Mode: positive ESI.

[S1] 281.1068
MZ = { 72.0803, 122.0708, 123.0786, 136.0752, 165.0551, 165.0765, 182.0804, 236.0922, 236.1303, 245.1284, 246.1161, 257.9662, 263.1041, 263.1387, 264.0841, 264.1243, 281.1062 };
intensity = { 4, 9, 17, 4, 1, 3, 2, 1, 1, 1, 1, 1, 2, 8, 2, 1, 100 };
ann = ["C4H10N+", "C6H8N3+ (loss of C6H9NO2S)", "C6H9N3+•", "C8H10NO+ (loss of C4H7N3OS)", "", "C7H9N4O+ (loss of C5H8OS)", "", "", "", "", "", "", "", "", "", "", "precursor"]
Interpretation: C12H17N4O2S+; most likely C12H16N4O2S as [M+H]+. No structure assigned. RT 1.5 min.
Structure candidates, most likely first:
Cc1ncc(Cn2c(C)c(CCO)sc2=O)c(N)n1 as [M+H]+: 0.37
Cc1ncc(C[n+]2csc(C(O)CO)c2C)c(N)n1 as [M]+: 0.09
none of these: 0.54

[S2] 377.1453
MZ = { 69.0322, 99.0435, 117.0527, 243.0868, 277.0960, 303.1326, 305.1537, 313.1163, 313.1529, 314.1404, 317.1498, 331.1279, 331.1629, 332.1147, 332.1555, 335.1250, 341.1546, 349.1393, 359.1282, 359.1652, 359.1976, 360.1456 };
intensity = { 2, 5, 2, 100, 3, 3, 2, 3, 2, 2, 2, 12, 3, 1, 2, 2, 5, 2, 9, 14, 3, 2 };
ann = ["", "C5H7O2+", "", "C12H11N4O2+ (loss of C5H10O4)", "", "", "", "", "", "", "", "", "", "", "", "", "", "", "", "", "", ""]
Interpretation: Likely Riboflavin, Cc1cc2nc3c(=O)[nH]c(=O)nc-3n(CC(O)C(O)C(O)CO)c2cc1C or a close isomer (C17H20N4O6, [M+H]+). Class: Pteridines and derivatives. RT 3.2 min.
Structure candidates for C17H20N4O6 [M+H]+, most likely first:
Riboflavin, Cc1cc2nc3c(=O)[nH]c(=O)nc-3n(CC(O)C(O)C(O)CO)c2cc1C: 0.39
Cc1ccc2c(nc3c(=O)[nH]c(=O)nc-3n2CC(O)C(O)C(O)CO)c1C: 0.04
none of these: 0.57

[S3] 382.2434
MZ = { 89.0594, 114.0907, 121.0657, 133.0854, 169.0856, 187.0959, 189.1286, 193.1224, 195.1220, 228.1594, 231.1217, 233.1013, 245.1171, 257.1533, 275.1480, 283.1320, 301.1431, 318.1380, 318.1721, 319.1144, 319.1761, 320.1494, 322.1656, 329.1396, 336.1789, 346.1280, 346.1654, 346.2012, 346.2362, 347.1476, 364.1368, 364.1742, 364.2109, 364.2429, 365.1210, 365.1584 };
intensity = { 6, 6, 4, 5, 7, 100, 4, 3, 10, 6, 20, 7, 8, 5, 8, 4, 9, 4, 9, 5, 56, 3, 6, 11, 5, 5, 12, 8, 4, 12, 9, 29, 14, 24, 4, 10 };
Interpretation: Best ion formula, uncertain: C17H36NO8+. Another ion of the same compound would help confirm this. RT 4.3 min.

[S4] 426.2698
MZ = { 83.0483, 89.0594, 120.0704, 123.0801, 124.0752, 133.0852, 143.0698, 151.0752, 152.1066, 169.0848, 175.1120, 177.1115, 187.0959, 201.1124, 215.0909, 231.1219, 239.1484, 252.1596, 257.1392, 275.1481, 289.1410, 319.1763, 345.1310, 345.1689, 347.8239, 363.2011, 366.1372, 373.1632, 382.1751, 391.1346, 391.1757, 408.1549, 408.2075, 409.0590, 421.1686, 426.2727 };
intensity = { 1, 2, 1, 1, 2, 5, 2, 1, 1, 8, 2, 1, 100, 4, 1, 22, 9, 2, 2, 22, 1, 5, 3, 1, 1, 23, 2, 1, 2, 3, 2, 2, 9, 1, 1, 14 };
ann = ["", "", "", "", "", "C6H13O3+", "", "", "", "C9H13O3+", "", "", "C9H15O4+", "", "", "C11H19O5+ (loss of C8H21NO4)", "C10H23O6+ (loss of C9H17NO3)", "", "", "", "", "", "", "", "", "", "", "", "", "", "", "", "", "", "", "precursor"]
Interpretation: Best ion formula, uncertain: C19H40NO9+. Another ion of the same compound would help confirm this. RT 4.5 min.

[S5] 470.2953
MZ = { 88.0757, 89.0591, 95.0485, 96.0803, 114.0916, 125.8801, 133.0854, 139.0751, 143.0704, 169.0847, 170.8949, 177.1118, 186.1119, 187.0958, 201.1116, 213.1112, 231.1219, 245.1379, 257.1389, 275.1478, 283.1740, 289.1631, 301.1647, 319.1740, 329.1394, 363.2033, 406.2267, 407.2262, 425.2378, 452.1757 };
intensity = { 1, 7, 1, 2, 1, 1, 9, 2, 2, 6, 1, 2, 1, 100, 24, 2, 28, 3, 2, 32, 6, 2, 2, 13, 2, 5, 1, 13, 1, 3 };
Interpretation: Small ions: 133.0854 C6H13O3+, 89.0591 C4H9O2+. Candidate ion formulas, none certain: C21H44NO10+ 0.43. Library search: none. RT 4.7 min.

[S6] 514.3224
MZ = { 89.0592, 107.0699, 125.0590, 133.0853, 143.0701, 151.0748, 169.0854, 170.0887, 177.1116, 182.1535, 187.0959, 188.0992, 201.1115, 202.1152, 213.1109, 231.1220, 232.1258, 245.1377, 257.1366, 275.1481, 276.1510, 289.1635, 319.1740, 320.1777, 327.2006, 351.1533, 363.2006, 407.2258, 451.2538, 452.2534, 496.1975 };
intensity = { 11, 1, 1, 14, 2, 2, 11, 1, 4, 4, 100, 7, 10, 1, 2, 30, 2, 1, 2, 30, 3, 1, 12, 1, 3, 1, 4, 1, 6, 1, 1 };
ann = ["C4H9O2+", "", "", "C6H13O3+", "", "", "C9H13O3+", "", "", "", "C9H15O4+", "", "C10H17O4+", "", "", "C11H19O5+", "", "", "", "C13H23O6+", "", "", "", "", "", "", "", "", "", "", ""]
Interpretation: C23H48NO11+; most likely C23H44O11 as [M+NH4]+. No structure assigned. RT 4.8 min.

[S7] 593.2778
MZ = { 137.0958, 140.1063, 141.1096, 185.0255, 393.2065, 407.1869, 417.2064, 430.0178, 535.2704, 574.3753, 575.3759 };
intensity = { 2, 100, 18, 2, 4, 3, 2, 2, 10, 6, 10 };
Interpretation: Small ions: 140.1063 C8H14NO+. No formula scored well. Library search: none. RT 5.2 min.

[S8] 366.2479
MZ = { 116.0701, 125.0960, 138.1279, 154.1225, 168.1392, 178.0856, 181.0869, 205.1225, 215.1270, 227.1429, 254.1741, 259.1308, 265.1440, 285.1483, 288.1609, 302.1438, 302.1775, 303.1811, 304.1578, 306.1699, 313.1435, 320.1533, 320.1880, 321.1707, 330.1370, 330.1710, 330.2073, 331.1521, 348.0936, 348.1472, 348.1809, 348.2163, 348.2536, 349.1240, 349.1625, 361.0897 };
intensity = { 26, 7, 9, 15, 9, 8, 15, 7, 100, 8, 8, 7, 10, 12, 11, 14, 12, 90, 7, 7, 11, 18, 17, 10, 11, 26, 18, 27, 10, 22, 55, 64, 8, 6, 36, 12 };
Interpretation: Small ions: 125.0960 C8H13O+, 116.0701 C5H10NO2+. No formula scored well. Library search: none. RT 5.3 min.

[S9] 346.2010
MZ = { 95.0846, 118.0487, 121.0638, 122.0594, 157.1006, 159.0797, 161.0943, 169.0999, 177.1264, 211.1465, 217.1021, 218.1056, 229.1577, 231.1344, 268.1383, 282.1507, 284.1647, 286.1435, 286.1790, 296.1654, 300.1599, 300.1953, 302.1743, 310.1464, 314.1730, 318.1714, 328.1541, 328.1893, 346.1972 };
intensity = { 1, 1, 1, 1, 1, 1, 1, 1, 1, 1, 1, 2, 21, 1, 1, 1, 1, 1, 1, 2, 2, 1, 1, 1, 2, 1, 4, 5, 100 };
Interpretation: Precursor loses H2O to 328.1893, CH4O to 314.1730. Candidate ion formulas, none certain: C20H28NO4+ 0.95. Top candidate: [M+H]+ of C20H27NO4. Under C20H28NO4+: main product ions: 328.1893 C20H26NO3+, 314.1730 C19H24NO3+, 302.1743 C18H24NO3+, 300.1953 C19H26NO2+, 286.1790 C18H24NO2+, 286.1435 C17H20NO3+, 229.1577 C16H21O+, 211.1465 C16H19+, 177.1264 C12H17O+, 169.0999 C13H13+, 159.0797 C11H11O+, 118.0487 C4H8NO3+, 95.0846 C7H11+. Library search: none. RT 5.7 min.

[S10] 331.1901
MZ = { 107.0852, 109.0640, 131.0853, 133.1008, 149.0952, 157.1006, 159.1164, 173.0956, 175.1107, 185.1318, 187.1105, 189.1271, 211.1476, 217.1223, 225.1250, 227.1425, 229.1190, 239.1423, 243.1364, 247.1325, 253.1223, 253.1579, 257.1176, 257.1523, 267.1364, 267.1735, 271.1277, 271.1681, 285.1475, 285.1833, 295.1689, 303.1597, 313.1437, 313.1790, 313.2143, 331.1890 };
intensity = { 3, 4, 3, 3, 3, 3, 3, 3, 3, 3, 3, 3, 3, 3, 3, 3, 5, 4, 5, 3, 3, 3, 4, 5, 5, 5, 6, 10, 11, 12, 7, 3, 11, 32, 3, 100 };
ann = ["C8H11+", "C7H9O+", "C10H11+", "C10H13+ (loss of C10H14O4)", "C10H13O+ (loss of C10H14O3)", "C12H13+ (loss of C8H14O4)", "C12H15+ (loss of C8H12O4)", "C12H13O+ (loss of C8H14O3)", "C12H15O+ (loss of C8H12O3)", "C14H17+ (loss of C6H10O4)", "C13H15O+ (loss of C7H12O3)", "C13H17O+ (loss of C7H10O3)", "C16H19+ (loss of C4H8O4)", "C14H17O2+ (loss of C6H10O2)", "", "C16H19O+ (loss of C4H8O3)", "", "C17H19O+ (loss of C3H8O3)", "C16H19O2+ (loss of C4H8O2)", "C15H19O3+ (loss of C5H8O)", "", "C18H21O+ (loss of C2H6O3)", "", "C17H21O2+ (loss of C3H6O2)", "C18H19O2+ (loss of C2H8O2)", "C19H23O+ (loss of CH2O2 + H2O)", "", "C18H23O2+ (loss of C2H4O2)", "C18H21O3+ (loss of C2H6O)", "C19H25O2+ (loss of CH2O2)", "C20H23O2+ (loss of 2 H2O)", "", "", "C20H25O3+ (loss of H2O)", "", "precursor"]
Interpretation: Best ion formula, uncertain: C20H27O4+. RT 6.4 min.

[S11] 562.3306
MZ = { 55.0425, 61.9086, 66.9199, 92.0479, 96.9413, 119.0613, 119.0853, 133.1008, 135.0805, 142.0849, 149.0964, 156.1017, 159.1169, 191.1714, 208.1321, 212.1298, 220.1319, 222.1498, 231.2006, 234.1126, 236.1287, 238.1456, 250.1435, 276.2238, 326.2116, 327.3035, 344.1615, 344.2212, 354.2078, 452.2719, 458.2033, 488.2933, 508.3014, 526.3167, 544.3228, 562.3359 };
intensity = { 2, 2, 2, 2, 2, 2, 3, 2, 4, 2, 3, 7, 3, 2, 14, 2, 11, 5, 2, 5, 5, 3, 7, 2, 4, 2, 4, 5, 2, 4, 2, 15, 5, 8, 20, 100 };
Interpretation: Small ions: 156.1017 C8H14NO2+, 133.1008 C10H13+, 119.0853 C9H11+. No formula scored well. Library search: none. RT 6.7 min.

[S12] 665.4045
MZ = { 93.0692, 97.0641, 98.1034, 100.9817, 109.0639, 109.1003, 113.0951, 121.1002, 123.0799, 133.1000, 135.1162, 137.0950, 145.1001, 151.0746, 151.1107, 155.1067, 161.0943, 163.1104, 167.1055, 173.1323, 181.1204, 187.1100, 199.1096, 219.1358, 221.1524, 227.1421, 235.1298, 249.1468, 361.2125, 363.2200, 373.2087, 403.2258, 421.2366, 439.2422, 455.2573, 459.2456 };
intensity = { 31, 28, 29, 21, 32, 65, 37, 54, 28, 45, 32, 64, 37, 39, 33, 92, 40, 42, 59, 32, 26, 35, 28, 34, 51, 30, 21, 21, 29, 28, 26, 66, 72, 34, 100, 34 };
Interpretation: Small ions: 173.1323 C13H17+, 151.1107 C10H15O+, 151.0746 C9H11O2+, 145.1001 C11H13+, 135.1162 C10H15+, 123.0799 C8H11O+, 121.1002 C9H13+, 109.1003 C8H13+, 97.0641 C6H9O+, 93.0692 C7H9+. No formula scored well. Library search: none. RT 6.8 min.

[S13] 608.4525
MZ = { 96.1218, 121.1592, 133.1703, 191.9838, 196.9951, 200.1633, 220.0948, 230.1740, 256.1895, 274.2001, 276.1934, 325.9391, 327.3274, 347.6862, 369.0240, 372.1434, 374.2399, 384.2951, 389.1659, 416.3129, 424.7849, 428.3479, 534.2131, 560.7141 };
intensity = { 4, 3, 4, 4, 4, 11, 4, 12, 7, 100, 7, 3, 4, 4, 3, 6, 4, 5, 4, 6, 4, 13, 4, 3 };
ann = ["", "", "", "", "", "C11H22NO2+", "", "C12H24NO3+", "C14H26NO3+", "C14H28NO4+", "", "", "", "", "", "", "", "", "", "", "", "", "", ""]
Interpretation: Composition C35H62NO7+; not identified further. A better scan would help confirm this. RT 6.9 min.

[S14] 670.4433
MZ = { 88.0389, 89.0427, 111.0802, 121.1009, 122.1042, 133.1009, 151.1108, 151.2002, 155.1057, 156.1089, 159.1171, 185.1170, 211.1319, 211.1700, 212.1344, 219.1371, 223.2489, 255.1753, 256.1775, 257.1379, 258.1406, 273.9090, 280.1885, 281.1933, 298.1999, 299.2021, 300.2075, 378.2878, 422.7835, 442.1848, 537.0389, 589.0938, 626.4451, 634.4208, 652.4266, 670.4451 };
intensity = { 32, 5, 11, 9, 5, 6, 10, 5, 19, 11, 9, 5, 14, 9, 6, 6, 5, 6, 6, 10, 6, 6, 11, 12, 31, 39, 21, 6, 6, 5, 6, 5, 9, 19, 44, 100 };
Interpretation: Best ion formula, uncertain: C36H62NO10+. The selected precursor is its M+2 isotope peak. RT 7.2 min.

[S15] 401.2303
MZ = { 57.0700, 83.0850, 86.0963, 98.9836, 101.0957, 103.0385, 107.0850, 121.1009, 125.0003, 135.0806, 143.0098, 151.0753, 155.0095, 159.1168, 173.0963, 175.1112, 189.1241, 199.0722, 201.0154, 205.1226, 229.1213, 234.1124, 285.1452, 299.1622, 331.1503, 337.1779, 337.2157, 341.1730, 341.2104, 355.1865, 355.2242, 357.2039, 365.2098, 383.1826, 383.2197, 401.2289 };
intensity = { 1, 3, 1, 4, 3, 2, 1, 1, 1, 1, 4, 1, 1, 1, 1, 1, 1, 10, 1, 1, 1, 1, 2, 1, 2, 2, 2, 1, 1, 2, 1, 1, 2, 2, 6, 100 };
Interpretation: Precursor loses C2H6O to 355.1865. Small ions: 121.1009 C9H13+, 107.0850 C8H11+, 103.0385 C4H7O3+, 101.0957 C6H13O+, 86.0963 C5H12N+, 83.0850 C6H11+, 57.0700 C4H9+. No formula scored well. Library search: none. RT 7.4 min.

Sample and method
Source given for the study: environmental samples
Mass spectrometer: LTQ Orbitrap Elite
Preparation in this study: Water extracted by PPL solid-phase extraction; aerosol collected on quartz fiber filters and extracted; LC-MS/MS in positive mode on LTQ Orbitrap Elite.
Sample metadata: extract: PPL solid-phase extraction; latitude and longitude as deposited: 32.54 N, 117.13 W; setting: surf zone; material: seawater or river water; method: LC-MS/MS positive mode, LTQ Orbitrap Elite; site: Border Field
Data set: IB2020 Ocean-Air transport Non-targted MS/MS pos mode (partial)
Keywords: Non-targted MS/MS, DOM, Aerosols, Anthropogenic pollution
